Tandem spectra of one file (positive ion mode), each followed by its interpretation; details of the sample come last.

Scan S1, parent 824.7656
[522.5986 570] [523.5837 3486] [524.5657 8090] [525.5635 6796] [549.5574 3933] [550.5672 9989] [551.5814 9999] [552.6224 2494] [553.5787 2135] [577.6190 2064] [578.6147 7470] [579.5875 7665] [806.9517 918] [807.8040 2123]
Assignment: Best ion formula, uncertain: C51H100NO6+. What was isolated is the M+2 isotope of that ion. Observed at 27.8 min.

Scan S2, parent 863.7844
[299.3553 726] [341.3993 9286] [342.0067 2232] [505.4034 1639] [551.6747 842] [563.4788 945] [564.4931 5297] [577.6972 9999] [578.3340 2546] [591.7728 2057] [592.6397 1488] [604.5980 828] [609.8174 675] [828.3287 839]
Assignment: Best ion formula, uncertain: C53H103N2O6+. Another ion of the same compound would help confirm this. Observed at 27.8 min.

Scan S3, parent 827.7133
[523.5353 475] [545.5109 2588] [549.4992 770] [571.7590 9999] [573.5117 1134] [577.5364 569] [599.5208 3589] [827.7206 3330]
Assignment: Best ion formula, uncertain: C51H96NaO6+. This scan alone may not settle the call. Observed at 27.8 min.

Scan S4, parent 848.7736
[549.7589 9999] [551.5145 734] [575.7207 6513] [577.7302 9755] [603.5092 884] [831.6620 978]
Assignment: Best ion formula, uncertain: C53H102NO6+. Observed at 27.9 min.

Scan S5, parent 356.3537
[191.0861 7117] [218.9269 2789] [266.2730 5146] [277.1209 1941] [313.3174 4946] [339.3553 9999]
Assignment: The ion is C22H46NO2+. This scan alone may not settle the call. Observed at 27.9 min.

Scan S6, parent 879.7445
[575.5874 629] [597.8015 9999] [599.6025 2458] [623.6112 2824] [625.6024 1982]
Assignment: The ion is C55H100NaO6+. This scan alone may not settle the call. Some main peaks are unassigned, so the spectrum may be mixed. Observed at 27.9 min.

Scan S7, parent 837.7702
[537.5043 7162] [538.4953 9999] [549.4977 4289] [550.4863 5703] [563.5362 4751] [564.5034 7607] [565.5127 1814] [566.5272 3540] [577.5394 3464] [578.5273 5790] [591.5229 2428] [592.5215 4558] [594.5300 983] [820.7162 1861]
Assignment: Best ion formula, uncertain: C51H101N2O6+. Another ion of the same compound would help confirm this. Observed at 27.9 min.

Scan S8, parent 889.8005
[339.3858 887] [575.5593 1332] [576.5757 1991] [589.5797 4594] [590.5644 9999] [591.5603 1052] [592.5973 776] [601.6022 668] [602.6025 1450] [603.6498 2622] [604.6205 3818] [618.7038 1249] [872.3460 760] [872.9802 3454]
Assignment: Best ion formula, uncertain: C55H105N2O6+. Another ion of the same compound would help confirm this. Observed at 27.9 min.

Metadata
Source: Homo sapiens
Instrument: LTQ Orbitrap Velos
Material: cells
Treatment: viral protein orf9c plasmid
Time: 48 h
Strain: HEK293T
Dataset: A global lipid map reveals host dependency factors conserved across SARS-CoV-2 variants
